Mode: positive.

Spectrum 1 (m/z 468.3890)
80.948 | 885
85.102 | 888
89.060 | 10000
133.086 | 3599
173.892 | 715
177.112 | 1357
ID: C24H54NO7+; most likely C24H50O7 as [M+NH4]+. No structure assigned. Likely class: Organooxygen compounds. Confidence 0.86. RT 3.8 min.
Annotated peaks: 85.102 C6H13+
Ranked candidates for C24H50O7 [M+NH4]+: Hexaethylene glycol monododecyl ether, CCCCCCCCCCCCOCCOCCOCCOCCOCCOCCO (0.15); CCCCCCCCCCC(C)OCCOCCOCCOCCOCCOCCO (in silico) (0.05); CCCCCCCC(CCCC)OCCOCCOCCOCCOCCOCCO (0.04); other (0.76)

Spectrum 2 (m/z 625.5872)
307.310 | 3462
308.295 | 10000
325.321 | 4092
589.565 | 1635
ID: Composition C38H77N2O4+; not identified further. RT 3.9 min.

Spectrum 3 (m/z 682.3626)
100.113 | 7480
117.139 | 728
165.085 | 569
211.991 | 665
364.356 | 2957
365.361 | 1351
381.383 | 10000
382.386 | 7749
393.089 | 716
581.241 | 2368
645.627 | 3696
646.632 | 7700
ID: Fragments with one fitting formula: 117.139 C6H17N2+, 100.113 C6H14N+. RT 3.8 min.

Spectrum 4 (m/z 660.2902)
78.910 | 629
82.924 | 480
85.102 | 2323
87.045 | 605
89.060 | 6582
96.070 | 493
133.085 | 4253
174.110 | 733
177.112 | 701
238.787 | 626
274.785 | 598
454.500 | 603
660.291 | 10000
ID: Fragments with one fitting formula: 89.060 C4H9O2+, 87.045 C4H7O2+, 85.102 C6H13+. Often a marker: 89.060 (polyethylene glycol unit); isomers are possible. RT 3.8 min.

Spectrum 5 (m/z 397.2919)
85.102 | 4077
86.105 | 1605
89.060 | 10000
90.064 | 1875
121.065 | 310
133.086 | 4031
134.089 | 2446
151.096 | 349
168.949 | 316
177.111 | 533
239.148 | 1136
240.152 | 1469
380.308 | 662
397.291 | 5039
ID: Fragments with one fitting formula: 133.086 C6H13O3+, 89.060 C4H9O2+, 85.102 C6H13+. Often a marker: 133.086 (polyethylene glycol unit), 89.060 (polyethylene glycol unit); isomers are possible. RT 3.8 min.

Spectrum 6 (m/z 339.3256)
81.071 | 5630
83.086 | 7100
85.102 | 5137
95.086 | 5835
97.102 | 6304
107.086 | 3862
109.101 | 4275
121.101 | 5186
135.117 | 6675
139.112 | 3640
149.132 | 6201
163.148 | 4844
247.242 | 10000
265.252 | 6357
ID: Composition C22H43O2+; not identified further. Likely class: Fatty Acyls. Confidence 1.00. RT 3.8 min.
Annotated peaks: 163.148 C12H19+; 149.132 C11H17+; 139.112 C9H15O+; 135.117 C10H15+; 121.101 C9H13+; 109.101 C8H13+; 107.086 C8H11+; 97.102 C7H13+; 95.086 C7H11+; 85.102 C6H13+; 83.086 C6H11+; 81.071 C6H9+

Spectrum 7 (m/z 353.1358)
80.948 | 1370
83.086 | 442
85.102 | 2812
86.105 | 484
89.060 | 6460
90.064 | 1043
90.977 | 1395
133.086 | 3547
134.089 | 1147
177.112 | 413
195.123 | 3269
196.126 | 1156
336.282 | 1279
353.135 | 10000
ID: Fragments with one fitting formula: 133.086 C6H13O3+, 89.060 C4H9O2+, 85.102 C6H13+, 83.086 C6H11+. Often a marker: 133.086 (polyethylene glycol unit), 89.060 (polyethylene glycol unit); isomers are possible. RT 3.7 min.

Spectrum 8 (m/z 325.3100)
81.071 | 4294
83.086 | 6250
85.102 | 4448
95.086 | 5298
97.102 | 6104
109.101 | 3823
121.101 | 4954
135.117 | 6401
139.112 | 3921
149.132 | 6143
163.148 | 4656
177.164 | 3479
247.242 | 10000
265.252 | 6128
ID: Composition C21H41O2+; not identified further. Likely class: Fatty Acyls. Confidence 1.00. RT 3.8 min.
Annotated peaks: 177.164 C13H21+; 163.148 C12H19+; 149.132 C11H17+; 139.112 C9H15O+; 135.117 C10H15+; 121.101 C9H13+; 109.101 C8H13+; 97.102 C7H13+; 95.086 C7H11+; 85.102 C6H13+; 83.086 C6H11+; 81.071 C6H9+

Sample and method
Sample origin: Homo sapiens
Acquired on: Exactive (Thermo Scientific)
Material: hepatoma cells
Strain: HepG2
Treatment: untreated control
Extract: chloroform/methanol
Data set: MetaboLights MTBLS582 - GNPS Global Analyses of Selective Insulin Resistance in Hepatocytes due to Palmitate Lipotoxicity
Repository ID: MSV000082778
